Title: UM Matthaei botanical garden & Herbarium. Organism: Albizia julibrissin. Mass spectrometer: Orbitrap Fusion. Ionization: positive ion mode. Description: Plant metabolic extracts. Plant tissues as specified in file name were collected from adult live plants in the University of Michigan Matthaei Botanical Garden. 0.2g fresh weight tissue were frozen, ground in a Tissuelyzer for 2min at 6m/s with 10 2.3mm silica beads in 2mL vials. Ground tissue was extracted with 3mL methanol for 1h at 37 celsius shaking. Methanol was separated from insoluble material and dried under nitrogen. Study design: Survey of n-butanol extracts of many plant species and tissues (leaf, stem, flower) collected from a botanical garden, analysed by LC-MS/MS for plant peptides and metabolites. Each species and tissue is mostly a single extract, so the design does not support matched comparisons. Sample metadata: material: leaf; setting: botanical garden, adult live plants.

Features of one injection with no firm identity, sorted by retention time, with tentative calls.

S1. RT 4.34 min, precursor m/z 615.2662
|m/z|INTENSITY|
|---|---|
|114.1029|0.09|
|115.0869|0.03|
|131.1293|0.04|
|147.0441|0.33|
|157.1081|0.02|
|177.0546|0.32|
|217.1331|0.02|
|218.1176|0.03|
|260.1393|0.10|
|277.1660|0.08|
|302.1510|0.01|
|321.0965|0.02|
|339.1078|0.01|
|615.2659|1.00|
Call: Likely formula C30H38N4O10 ([M+H]+, ion C30H39N4O10+).
Peaks: 615.2659 = C30H39N4O10+ precursor | 339.1078 = C16H19O8+ | 260.1393 = C14H18N3O2+ | 218.1176 = C13H16NO2+ | 217.1331 = C13H17N2O+ | 177.0546 = C10H9O3+ | 157.1081 = C6H13N4O+ | 147.0441 = C9H7O2+ | 131.1293 = C5H15N4+ | 115.0869 = C5H11N2O+ | 114.1029 = C5H12N3+
Possible structures for C30H38N4O10 [M+H]+ (probability): 20% COc1cc(C=CC(=O)OCC2OC(Oc3ccc(C=CC(=O)NCCCCNC(=N)N)cc3)C(O)C(O)C2O)ccc1O (in silico) | 80% none of these

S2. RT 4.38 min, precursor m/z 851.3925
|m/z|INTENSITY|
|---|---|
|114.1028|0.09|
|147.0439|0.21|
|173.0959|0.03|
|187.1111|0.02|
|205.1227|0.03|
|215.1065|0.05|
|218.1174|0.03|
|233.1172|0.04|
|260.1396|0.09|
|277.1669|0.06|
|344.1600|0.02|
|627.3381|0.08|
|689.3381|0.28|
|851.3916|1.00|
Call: Fragments with one fitting formula: 114.1028 C5H12N3+. No confident formula. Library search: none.

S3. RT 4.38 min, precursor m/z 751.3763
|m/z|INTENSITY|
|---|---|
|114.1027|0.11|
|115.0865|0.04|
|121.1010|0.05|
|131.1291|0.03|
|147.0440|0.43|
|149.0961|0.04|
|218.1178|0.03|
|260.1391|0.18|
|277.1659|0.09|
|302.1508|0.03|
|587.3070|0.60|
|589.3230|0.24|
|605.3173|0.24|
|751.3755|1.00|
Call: Mass differences fit C6H10O4 to 605.3173, C6H10O5 to 589.3230. Fragments with one fitting formula: 121.1010 C9H13+, 115.0865 C5H11N2O+, 114.1027 C5H12N3+. No confident formula. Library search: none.

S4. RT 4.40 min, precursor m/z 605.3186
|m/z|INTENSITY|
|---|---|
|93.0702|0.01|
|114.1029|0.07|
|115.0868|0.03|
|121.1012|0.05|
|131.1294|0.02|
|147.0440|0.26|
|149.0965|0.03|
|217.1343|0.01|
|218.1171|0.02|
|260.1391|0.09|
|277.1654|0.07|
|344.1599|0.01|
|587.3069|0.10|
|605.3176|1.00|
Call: Fragments with one fitting formula: 149.0965 C10H13O+, 131.1294 C5H15N4+, 121.1012 C9H13+, 115.0868 C5H11N2O+, 114.1029 C5H12N3+, 93.0702 C7H9+. Formula candidates: C30H45N4O9+ (95% of fragment height). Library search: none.

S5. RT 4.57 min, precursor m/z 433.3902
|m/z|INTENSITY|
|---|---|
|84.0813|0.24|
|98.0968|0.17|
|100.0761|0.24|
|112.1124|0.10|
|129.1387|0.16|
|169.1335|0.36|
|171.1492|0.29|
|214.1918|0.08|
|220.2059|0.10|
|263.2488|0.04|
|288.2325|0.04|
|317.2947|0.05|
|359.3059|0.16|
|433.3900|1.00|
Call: Best ion formula, uncertain: C26H49N4O+.
Peaks: 433.3900 = C26H49N4O+ precursor | 359.3059 = C23H39N2O+ | 317.2947 = C21H37N2+ | 288.2325 = C19H30NO+ | 263.2488 = C17H31N2+ | 220.2059 = C15H26N+ | 214.1918 = C11H24N3O+ | 171.1492 = C9H19N2O+ | 169.1335 = C9H17N2O+ | 129.1387 = C7H17N2+ | 112.1124 = C7H14N+ | 100.0761 = C5H10NO+ | 98.0968 = C6H12N+ | 84.0813 = C5H10N+

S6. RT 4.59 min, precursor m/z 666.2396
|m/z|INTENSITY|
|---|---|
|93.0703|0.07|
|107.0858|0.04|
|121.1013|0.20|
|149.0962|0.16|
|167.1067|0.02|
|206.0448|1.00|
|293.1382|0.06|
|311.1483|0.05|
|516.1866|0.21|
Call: Formula candidates: C31H40NO15+ (100% of fragment height). The first would be C31H36O15 as [M+NH4]+. If C31H40NO15+: fragments: 516.1866 C26H30NO10+, 311.1483 C16H23O6+, 293.1382 C16H21O5+, 206.0448 C10H8NO4+, 149.0962 C10H13O+, 121.1013 C9H13+, 93.0703 C7H9+. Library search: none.

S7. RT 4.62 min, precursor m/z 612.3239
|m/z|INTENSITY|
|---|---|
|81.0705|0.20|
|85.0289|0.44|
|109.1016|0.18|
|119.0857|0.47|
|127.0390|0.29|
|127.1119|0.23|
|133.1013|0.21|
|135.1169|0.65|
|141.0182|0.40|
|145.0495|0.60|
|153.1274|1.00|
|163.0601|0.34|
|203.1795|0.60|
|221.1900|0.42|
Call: Best ion formula, uncertain: C27H50NO14+.
Peaks: 221.1900 = C15H25O+ | 203.1795 = C15H23+ | 163.0601 = C6H11O5+ | 153.1274 = C10H17O+ | 145.0495 = C6H9O4+ | 141.0182 = C6H5O4+ | 135.1169 = C10H15+ | 133.1013 = C10H13+ | 127.1119 = C8H15O+ | 127.0390 = C6H7O3+ | 119.0857 = C9H11+ | 109.1016 = C8H13+ | 85.0289 = C4H5O2+ | 81.0705 = C6H9+

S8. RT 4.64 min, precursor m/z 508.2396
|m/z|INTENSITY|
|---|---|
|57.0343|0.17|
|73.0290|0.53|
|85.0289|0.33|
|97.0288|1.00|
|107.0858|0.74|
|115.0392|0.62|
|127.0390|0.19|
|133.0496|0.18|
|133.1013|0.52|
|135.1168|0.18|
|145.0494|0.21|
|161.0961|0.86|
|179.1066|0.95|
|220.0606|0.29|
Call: Best ion formula, uncertain: C22H38NO12+.
Peaks: 220.0606 = C11H10NO4+ | 179.1066 = C11H15O2+ | 161.0961 = C11H13O+ | 145.0494 = C6H9O4+ | 135.1168 = C10H15+ | 133.1013 = C10H13+ | 133.0496 = C5H9O4+ | 127.0390 = C6H7O3+ | 115.0392 = C5H7O3+ | 107.0858 = C8H11+ | 97.0288 = C5H5O2+ | 85.0289 = C4H5O2+ | 73.0290 = C3H5O2+ | 57.0343 = C3H5O+

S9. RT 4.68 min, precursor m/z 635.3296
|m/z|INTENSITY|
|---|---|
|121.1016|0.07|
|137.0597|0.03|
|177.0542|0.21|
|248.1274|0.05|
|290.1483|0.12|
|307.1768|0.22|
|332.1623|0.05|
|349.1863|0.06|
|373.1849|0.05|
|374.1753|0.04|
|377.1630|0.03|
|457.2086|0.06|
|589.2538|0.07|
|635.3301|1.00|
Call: Fragments with one fitting formula: 121.1016 C9H13+. No confident formula. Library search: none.

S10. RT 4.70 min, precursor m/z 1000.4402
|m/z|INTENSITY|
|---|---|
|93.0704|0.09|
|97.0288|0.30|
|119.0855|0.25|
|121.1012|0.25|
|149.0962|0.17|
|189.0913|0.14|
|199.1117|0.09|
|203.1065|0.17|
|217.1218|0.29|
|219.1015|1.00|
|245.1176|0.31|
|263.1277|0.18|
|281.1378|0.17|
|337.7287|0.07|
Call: Fragments with one fitting formula: 121.1012 C9H13+, 119.0855 C9H11+, 97.0288 C5H5O2+, 93.0704 C7H9+. No confident formula. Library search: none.

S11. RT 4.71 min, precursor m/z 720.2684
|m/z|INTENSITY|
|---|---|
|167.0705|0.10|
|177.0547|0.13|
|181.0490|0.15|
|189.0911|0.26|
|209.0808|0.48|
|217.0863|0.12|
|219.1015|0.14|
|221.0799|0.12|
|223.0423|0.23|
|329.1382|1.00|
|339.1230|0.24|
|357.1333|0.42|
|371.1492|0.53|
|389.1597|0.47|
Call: Best ion formula, uncertain: C31H46NO18+. This scan alone may not settle the call.
Peaks: 389.1597 = C21H25O7+ | 371.1492 = C21H23O6+ | 357.1333 = C20H21O6+ | 339.1230 = C20H19O5+ | 329.1382 = C19H21O5+ | 219.1015 = C13H15O3+ | 217.0863 = C13H13O3+ | 209.0808 = C11H13O4+ | 189.0911 = C12H13O2+ | 177.0547 = C10H9O3+ | 167.0705 = C9H11O3+

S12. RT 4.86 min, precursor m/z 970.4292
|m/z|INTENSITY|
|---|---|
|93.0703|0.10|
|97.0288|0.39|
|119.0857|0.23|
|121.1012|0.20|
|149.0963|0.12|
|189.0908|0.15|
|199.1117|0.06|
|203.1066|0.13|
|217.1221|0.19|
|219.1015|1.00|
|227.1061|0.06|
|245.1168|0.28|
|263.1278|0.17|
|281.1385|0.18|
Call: Fragments with one fitting formula: 121.1012 C9H13+, 119.0857 C9H11+, 97.0288 C5H5O2+, 93.0703 C7H9+. No confident formula. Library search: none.

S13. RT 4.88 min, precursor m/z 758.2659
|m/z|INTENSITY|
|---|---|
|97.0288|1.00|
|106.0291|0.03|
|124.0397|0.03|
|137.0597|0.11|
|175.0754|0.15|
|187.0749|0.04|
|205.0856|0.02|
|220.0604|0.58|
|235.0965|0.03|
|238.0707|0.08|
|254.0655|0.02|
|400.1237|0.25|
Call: Best ion formula, uncertain: C37H44NO16+. This scan alone may not settle the call.
Peaks: 400.1237 = C17H22NO10+ | 238.0707 = C11H12NO5+ | 220.0604 = C11H10NO4+ | 175.0754 = C11H11O2+ | 137.0597 = C8H9O2+ | 97.0288 = C5H5O2+

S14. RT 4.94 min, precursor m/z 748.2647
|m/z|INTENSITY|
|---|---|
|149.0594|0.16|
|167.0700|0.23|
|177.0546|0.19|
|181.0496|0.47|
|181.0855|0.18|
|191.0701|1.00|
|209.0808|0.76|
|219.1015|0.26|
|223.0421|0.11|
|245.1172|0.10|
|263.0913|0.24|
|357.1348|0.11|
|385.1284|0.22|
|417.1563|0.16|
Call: Best ion formula, uncertain: C32H46NO19+. Another ion of the same compound would help confirm this.
Peaks: 417.1563 = C22H25O8+ | 385.1284 = C21H21O7+ | 357.1348 = C20H21O6+ | 263.0913 = C14H15O5+ | 245.1172 = C15H17O3+ | 219.1015 = C13H15O3+ | 209.0808 = C11H13O4+ | 191.0701 = C11H11O3+ | 181.0855 = C10H13O3+ | 181.0496 = C9H9O4+ | 177.0546 = C10H9O3+ | 167.0700 = C9H11O3+ | 149.0594 = C9H9O2+

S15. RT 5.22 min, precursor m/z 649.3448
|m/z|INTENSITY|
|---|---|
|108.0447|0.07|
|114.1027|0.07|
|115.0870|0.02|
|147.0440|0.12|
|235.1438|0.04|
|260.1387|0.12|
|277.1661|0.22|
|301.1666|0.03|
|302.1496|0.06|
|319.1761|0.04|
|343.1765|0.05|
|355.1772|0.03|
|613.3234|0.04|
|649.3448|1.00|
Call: Best ion formula, uncertain: C31H53O14+. Another ion of the same compound would help confirm this.
Peaks: 649.3448 = C31H53O14+ precursor | 613.3234 = C31H49O12+ | 355.1772 = C18H27O7+ | 343.1765 = C17H27O7+ | 319.1761 = C15H27O7+ | 301.1666 = C15H25O6+ | 277.1661 = C13H25O6+ | 147.0440 = C9H7O2+

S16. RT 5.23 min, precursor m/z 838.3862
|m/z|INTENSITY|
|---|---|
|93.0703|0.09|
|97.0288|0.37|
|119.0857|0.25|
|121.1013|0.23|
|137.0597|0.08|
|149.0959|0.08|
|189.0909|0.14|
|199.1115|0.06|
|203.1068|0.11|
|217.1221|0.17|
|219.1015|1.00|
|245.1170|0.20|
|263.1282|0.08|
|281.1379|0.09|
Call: Best ion formula, uncertain: C39H61NNaO17+. Another ion of the same compound would help confirm this.
Peaks: 263.1282 = C15H19O4+ | 245.1170 = C15H17O3+ | 219.1015 = C13H15O3+ | 217.1221 = C14H17O2+ | 203.1068 = C13H15O2+ | 199.1115 = C14H15O+ | 189.0909 = C12H13O2+ | 149.0959 = C10H13O+ | 137.0597 = C8H9O2+ | 121.1013 = C9H13+ | 119.0857 = C9H11+ | 97.0288 = C5H5O2+ | 93.0703 = C7H9+

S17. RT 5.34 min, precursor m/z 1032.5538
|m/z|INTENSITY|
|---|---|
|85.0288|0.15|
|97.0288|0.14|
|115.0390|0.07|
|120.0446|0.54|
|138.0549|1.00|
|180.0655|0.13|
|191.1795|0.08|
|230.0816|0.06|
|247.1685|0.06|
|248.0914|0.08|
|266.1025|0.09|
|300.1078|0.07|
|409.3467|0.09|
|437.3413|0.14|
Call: Fragments with one fitting formula: 115.0390 C5H7O3+, 97.0288 C5H5O2+, 85.0288 C4H5O2+. No confident formula. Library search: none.

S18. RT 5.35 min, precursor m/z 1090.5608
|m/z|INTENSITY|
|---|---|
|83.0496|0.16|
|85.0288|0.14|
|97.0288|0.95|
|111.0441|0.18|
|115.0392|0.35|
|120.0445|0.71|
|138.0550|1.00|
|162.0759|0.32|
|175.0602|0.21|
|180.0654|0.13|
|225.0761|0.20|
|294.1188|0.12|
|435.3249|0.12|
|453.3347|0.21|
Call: Best ion formula, uncertain: C56H84NO20+. Class: Prenol lipids.
Peaks: 435.3249 = C30H43O2+ | 294.1188 = C11H20NO8+ | 225.0761 = C11H13O5+ | 180.0654 = C9H10NO3+ | 175.0602 = C7H11O5+ | 162.0759 = C6H12NO4+ | 138.0550 = C7H8NO2+ | 120.0445 = C7H6NO+ | 115.0392 = C5H7O3+ | 111.0441 = C6H7O2+ | 97.0288 = C5H5O2+ | 85.0288 = C4H5O2+ | 83.0496 = C5H7O+

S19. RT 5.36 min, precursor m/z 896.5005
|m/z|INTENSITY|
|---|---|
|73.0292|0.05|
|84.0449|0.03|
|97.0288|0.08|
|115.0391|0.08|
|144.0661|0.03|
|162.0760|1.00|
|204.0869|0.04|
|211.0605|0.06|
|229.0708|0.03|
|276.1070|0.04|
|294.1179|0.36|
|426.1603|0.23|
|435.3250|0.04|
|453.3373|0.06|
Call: Best ion formula, uncertain: C46H74NO16+. Class: Prenol lipids.
Peaks: 453.3373 = C30H45O3+ | 435.3250 = C30H43O2+ | 426.1603 = C16H28NO12+ | 294.1179 = C11H20NO8+ | 276.1070 = C11H18NO7+ | 211.0605 = C10H11O5+ | 162.0760 = C6H12NO4+ | 115.0391 = C5H7O3+ | 97.0288 = C5H5O2+ | 73.0292 = C3H5O2+

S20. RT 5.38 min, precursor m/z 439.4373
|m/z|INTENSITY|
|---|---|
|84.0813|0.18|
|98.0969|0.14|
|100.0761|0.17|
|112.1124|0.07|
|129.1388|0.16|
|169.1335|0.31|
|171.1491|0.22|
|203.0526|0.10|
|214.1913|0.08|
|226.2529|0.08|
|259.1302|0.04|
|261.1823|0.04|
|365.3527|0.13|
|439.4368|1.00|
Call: Formula candidates: C26H55N4O+ (82% of fragment height). The first would be C26H54N4O as [M+H]+. If C26H55N4O+: main product ions: 365.3527 C23H45N2O+, 226.2529 C15H32N+, 214.1913 C11H24N3O+, 171.1491 C9H19N2O+, 169.1335 C9H17N2O+, 129.1388 C7H17N2+, 112.1124 C7H14N+, 100.0761 C5H10NO+, 98.0969 C6H12N+, 84.0813 C5H10N+. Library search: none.

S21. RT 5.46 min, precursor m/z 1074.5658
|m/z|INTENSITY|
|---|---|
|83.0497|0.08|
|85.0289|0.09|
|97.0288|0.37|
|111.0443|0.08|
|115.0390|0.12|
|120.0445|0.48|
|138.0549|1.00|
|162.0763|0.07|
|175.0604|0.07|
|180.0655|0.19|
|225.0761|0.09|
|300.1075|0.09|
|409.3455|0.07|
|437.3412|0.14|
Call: Fragments with one fitting formula: 115.0390 C5H7O3+, 111.0443 C6H7O2+, 97.0288 C5H5O2+, 85.0289 C4H5O2+, 83.0497 C5H7O+. No confident formula. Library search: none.

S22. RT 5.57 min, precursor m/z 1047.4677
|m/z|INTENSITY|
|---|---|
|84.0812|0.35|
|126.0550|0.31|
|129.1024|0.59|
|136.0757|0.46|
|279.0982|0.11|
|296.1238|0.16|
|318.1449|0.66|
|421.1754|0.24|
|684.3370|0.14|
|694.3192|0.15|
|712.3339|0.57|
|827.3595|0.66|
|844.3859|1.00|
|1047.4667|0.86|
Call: Fragments with one fitting formula: 84.0812 C5H10N+. No confident formula. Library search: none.

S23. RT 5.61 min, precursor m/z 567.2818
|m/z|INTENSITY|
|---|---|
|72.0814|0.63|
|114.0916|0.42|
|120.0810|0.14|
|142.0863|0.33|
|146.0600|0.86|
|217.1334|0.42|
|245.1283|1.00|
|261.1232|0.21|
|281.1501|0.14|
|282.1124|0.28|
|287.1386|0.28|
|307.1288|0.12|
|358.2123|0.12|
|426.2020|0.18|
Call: Likely formula C30H38N4O7 ([M+H]+, ion C30H39N4O7+).
Peaks: 426.2020 = C23H28N3O5+ | 358.2123 = C20H28N3O3+ | 307.1288 = C15H19N2O5+ | 287.1386 = C16H19N2O3+ | 282.1124 = C17H16NO3+ | 281.1501 = C14H21N2O4+ | 261.1232 = C14H17N2O3+ | 245.1283 = C14H17N2O2+ | 217.1334 = C13H17N2O+ | 146.0600 = C9H8NO+ | 142.0863 = C7H12NO2+ | 120.0810 = C8H10N+ | 114.0916 = C6H12NO+ | 72.0814 = C4H10N+

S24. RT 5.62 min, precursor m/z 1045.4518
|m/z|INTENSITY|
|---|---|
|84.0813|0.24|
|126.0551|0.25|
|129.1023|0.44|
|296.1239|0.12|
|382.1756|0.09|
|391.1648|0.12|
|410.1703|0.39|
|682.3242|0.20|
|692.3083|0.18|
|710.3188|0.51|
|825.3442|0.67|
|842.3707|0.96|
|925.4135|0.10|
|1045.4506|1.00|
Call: Mass differences fit C8H13NO5 to 842.3707. Fragments with one fitting formula: 84.0813 C5H10N+. No confident formula. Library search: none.

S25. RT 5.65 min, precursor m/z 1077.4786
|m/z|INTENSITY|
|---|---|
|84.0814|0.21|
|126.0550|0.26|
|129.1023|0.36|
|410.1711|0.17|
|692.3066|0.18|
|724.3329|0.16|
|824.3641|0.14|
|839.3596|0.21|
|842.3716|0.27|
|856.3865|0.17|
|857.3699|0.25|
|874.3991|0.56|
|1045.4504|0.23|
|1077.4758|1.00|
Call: Mass differences fit C8H13NO5 to 874.3991. Fragments with one fitting formula: 84.0814 C5H10N+. No confident formula. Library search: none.

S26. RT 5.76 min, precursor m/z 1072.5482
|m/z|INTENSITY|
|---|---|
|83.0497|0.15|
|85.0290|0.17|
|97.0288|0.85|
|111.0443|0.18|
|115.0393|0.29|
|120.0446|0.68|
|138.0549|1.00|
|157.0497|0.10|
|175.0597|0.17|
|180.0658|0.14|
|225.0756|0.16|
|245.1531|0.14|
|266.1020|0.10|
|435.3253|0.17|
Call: Best ion formula, uncertain: C56H82NO19+. Another ion of the same compound would help confirm this.
Peaks: 435.3253 = C30H43O2+ | 266.1020 = C13H16NO5+ | 245.1531 = C16H21O2+ | 225.0756 = C11H13O5+ | 180.0658 = C9H10NO3+ | 175.0597 = C7H11O5+ | 157.0497 = C7H9O4+ | 138.0549 = C7H8NO2+ | 120.0446 = C7H6NO+ | 115.0393 = C5H7O3+ | 111.0443 = C6H7O2+ | 97.0288 = C5H5O2+ | 85.0290 = C4H5O2+ | 83.0497 = C5H7O+

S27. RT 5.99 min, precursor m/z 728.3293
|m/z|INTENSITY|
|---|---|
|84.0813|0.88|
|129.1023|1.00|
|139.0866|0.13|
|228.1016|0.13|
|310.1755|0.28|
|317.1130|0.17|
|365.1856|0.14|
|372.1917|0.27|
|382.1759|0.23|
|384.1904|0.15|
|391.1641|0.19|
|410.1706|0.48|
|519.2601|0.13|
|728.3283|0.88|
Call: Fragments with one fitting formula: 84.0813 C5H10N+. Formula candidates: C44H46N3O7+ (100% of fragment height). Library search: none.

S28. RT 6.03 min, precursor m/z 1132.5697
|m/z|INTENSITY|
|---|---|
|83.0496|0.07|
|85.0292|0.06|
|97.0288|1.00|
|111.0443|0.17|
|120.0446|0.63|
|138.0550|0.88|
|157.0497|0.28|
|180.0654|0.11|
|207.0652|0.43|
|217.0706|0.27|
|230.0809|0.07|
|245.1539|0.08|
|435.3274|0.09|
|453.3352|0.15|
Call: Best ion formula, uncertain: C51H90NO26+. Another ion of the same compound would help confirm this.
Peaks: 453.3352 = C30H45O3+ | 435.3274 = C30H43O2+ | 245.1539 = C16H21O2+ | 230.0809 = C13H12NO3+ | 217.0706 = C9H13O6+ | 207.0652 = C11H11O4+ | 180.0654 = C9H10NO3+ | 157.0497 = C7H9O4+ | 138.0550 = C7H8NO2+ | 120.0446 = C7H6NO+ | 111.0443 = C6H7O2+ | 97.0288 = C5H5O2+ | 85.0292 = C4H5O2+ | 83.0496 = C5H7O+

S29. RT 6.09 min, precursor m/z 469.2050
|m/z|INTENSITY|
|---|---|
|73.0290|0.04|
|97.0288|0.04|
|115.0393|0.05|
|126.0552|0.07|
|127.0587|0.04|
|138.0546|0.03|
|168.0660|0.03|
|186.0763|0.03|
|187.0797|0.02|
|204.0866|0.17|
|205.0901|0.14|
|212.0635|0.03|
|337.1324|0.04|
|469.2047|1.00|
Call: Fragments with one fitting formula: 168.0660 C8H10NO3+, 126.0552 C6H8NO2+, 115.0393 C5H7O3+, 97.0288 C5H5O2+, 73.0290 C3H5O2+. No confident formula. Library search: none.
